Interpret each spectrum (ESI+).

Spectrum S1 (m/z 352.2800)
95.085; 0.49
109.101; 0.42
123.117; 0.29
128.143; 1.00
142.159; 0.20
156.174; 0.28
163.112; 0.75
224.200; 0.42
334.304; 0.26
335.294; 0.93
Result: Small ions: 156.174 C10H22N+, 142.159 C9H20N+, 128.143 C8H18N+, 123.117 C9H15+, 109.101 C8H13+, 95.085 C7H11+. RT = 21.0 min

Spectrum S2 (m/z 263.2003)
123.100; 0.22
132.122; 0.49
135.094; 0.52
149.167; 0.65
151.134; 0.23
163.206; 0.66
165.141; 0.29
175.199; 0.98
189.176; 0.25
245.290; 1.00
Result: Ion formula C17H27O2+; adduct and structure open. A better scan would help confirm this. Much of the strong signal is not assigned to this ion. RT = 21.0 min

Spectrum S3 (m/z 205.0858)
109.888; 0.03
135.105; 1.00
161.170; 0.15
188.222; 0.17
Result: Ion formula C12H13O3+; adduct and structure open. A better scan would help confirm this. Much of the strong signal is not assigned to this ion. RT = 21.1 min

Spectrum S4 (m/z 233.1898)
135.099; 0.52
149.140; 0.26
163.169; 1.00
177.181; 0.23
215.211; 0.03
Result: Ion formula C16H25O+; adduct and structure open. A better scan would help confirm this. Much of the strong signal is not assigned to this ion. RT = 21.2 min

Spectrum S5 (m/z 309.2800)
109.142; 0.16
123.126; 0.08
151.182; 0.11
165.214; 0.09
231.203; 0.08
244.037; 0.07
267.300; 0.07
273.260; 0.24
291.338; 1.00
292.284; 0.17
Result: Ion formula C20H37O2+; adduct and structure open. A better scan would help confirm this. Much of the strong signal is not assigned to this ion. RT = 21.2 min

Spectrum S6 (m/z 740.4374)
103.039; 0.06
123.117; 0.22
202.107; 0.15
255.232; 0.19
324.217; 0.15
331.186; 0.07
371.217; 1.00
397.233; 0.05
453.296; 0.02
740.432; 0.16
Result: Small ions: 123.117 C9H15+, 103.039 C4H7O3+. RT = 21.3 min

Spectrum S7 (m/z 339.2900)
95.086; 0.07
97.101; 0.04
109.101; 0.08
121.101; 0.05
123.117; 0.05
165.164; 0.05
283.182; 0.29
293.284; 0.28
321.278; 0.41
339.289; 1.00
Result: Likely formula C21H38O3 ([M+H]+, ion C21H39O3+). RT = 21.4 min

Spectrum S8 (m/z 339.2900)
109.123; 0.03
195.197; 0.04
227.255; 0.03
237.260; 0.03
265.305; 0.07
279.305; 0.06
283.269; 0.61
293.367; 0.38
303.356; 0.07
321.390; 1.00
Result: Ion formula C21H39O3+; adduct and structure open. A better scan would help confirm this. Much of the strong signal is not assigned to this ion. RT = 21.4 min

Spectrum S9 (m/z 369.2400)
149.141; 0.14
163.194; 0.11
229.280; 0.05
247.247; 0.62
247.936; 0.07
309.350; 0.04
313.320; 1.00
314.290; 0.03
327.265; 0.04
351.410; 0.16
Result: Ion formula C24H33O3+; adduct and structure open. A better scan would help confirm this. Much of the strong signal is not assigned to this ion. RT = 21.5 min

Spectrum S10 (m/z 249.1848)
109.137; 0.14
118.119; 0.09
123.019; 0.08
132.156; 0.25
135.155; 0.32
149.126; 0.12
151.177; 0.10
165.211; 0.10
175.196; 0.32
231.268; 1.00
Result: Ion formula C16H25O2+; adduct and structure open. A better scan would help confirm this. Much of the strong signal is not assigned to this ion. RT = 21.6 min

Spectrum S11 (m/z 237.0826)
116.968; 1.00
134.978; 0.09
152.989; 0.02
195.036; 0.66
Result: Likely calcium adduct ion: CaC8H21O3S+. RT = 21.6 min

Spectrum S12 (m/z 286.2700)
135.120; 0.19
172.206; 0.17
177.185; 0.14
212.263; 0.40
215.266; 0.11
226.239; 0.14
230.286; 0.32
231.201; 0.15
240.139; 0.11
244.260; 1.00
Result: Neutral losses: C2H2O to 244.260. RT = 21.6 min

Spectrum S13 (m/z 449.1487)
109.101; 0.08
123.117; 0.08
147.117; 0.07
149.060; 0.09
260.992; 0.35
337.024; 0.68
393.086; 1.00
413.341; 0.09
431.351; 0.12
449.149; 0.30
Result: Tentative composition C19H31O8P2+. A better scan would help confirm this. RT = 21.7 min.
Possible structures for C19H30O8P2 [M+H]+ (probability): CC(C)(C)c1ccc(OP2(=O)OCC3(COP(=O)(O)OC3)CO2)c(C(C)(C)C)c1 0.28; not listed 0.72

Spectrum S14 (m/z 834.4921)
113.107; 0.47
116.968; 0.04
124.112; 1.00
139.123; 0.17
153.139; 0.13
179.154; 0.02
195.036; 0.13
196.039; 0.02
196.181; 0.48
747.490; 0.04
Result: Small ions: 153.139 C9H17N2+, 139.123 C8H15N2+, 124.112 C8H14N+, 113.107 C6H13N2+. RT = 21.7 min

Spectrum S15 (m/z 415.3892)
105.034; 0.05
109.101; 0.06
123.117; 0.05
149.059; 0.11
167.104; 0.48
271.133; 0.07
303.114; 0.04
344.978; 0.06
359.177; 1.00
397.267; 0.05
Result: Small ions: 123.117 C9H15+, 109.101 C8H13+. RT = 21.7 min

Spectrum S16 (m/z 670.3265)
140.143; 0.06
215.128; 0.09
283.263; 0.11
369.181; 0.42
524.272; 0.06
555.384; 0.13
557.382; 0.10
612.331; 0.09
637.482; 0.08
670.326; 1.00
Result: Neutral losses: C6H10O4 to 524.272. Small ions: 140.143 C9H18N+. RT = 21.8 min

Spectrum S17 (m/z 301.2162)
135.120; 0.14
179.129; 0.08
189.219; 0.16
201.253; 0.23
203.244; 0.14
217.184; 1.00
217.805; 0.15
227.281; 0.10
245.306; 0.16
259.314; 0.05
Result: Ion formula C20H29O2+; adduct and structure open. A better scan would help confirm this. Much of the strong signal is not assigned to this ion. RT = 21.8 min

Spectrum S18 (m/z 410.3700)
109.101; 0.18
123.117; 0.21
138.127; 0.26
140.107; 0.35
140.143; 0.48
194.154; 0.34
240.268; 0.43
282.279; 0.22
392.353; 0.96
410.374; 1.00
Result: Small ions: 140.143 C9H18N+, 138.127 C9H16N+, 123.117 C9H15+, 109.101 C8H13+. RT = 21.8 min

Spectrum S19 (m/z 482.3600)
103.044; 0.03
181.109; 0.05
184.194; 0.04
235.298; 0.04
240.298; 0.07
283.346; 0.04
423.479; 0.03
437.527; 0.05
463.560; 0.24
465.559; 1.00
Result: Ion formula C24H53NO6P+; adduct and structure open. A better scan would help confirm this. RT = 21.9 min

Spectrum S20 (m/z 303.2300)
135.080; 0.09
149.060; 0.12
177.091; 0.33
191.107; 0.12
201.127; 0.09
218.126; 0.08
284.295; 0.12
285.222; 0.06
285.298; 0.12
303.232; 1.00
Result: Tentative composition C20H31O2+. RT = 21.9 min

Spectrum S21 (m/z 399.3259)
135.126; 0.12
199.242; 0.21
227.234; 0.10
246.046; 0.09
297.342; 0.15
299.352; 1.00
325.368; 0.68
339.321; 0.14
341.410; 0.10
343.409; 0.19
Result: Ion formula C27H43O2+; adduct and structure open. A better scan would help confirm this. Much of the strong signal is not assigned to this ion. RT = 22.0 min

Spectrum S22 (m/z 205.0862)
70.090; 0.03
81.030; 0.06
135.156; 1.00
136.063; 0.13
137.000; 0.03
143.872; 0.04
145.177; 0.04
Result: Ion formula C12H13O3+; adduct and structure open. A better scan would help confirm this. Much of the strong signal is not assigned to this ion. RT = 22.2 min

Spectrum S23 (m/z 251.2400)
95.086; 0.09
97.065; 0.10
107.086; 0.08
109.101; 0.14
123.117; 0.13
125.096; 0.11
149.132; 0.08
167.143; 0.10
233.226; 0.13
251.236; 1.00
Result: No annotation. RT = 22.2 min

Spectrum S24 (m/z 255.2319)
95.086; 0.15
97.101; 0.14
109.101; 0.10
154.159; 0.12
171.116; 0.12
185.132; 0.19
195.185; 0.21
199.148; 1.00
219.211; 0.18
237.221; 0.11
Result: Tentative composition C16H31O2+. A better scan would help confirm this. RT = 22.2 min

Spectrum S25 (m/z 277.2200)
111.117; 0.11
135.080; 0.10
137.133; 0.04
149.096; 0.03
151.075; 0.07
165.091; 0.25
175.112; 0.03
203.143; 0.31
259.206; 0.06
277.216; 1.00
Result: Not annotated. RT = 22.2 min

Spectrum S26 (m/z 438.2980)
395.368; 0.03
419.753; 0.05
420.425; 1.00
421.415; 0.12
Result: Ion formula C21H45NO6P+; adduct and structure open. A better scan would help confirm this. Much of the strong signal is not assigned to this ion. RT = 22.3 min

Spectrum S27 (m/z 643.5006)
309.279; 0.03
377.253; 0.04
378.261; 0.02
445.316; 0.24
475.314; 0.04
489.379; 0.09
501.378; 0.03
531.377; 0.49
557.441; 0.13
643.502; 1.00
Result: Likely inorganic or metal-containing ion. A better scan would help confirm this. RT = 22.4 min

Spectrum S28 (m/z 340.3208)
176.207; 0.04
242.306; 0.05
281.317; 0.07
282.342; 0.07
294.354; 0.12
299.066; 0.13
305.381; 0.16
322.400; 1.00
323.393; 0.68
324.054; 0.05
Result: Ion formula C21H42NO2+; adduct and structure open. A better scan would help confirm this. Much of the strong signal is not assigned to this ion. RT = 22.4 min

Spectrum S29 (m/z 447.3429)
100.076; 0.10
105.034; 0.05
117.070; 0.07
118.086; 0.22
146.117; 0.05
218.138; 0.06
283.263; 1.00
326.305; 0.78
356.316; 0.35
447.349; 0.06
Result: Formula candidates: C23H47N2O6+ (score 0.26, explains 94%). Small ions: 118.086 C5H12NO2+, 117.070 C9H9+. RT = 22.5 min

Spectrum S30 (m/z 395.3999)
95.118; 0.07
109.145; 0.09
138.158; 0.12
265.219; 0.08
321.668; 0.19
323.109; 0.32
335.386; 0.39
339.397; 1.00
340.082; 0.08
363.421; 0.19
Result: Ion formula C25H51N2O+; adduct and structure open. A better scan would help confirm this. Much of the strong signal is not assigned to this ion. RT = 22.5 min

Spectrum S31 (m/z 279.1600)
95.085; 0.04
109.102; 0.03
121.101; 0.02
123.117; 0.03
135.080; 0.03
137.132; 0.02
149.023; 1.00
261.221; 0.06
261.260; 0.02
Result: Tentatively Dibutyl phthalate, CCCCOC(=O)c1ccccc1C(=O)OCCCC or a related isomer (C16H22O4, [M+H]+). RT = 22.5 min.
Possible structures for C16H22O4 [M+H]+ (probability): Dibutyl phthalate, CCCCOC(=O)c1ccccc1C(=O)OCCCC 0.50; Diisobutyl phthalate, CC(C)COC(=O)c1ccccc1C(=O)OCC(C)C 0.07; MEHP, CCCCC(CC)COC(=O)c1ccccc1C(=O)O 0.05; not listed 0.38

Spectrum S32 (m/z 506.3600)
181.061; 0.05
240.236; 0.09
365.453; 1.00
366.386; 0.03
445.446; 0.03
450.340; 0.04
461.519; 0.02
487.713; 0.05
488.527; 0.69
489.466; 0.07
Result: Tentative composition C26H53NO6P+. A better scan would help confirm this. Much of the strong signal is not assigned to this ion. RT = 22.6 min

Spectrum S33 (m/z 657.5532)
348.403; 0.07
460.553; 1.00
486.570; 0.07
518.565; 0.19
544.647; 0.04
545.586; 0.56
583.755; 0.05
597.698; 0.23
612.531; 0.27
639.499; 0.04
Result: Likely inorganic or metal-containing ion. A better scan would help confirm this. RT = 22.6 min

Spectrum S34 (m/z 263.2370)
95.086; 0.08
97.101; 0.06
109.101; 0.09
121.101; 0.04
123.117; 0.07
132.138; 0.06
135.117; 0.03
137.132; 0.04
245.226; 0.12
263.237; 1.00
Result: Likely formula C18H30O ([M+H]+, ion C18H31O+). RT = 22.9 min

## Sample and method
Organism or sample type: Homo sapiens
MS platform: LTQ Orbitrap Velos
Sample: treatment: mock infection; material: primary human airway epithelial cells; method: lipidomics LC-MS/MS positive mode, HSS T3 column, LTQ Orbitrap Velos; time: 48 h
Data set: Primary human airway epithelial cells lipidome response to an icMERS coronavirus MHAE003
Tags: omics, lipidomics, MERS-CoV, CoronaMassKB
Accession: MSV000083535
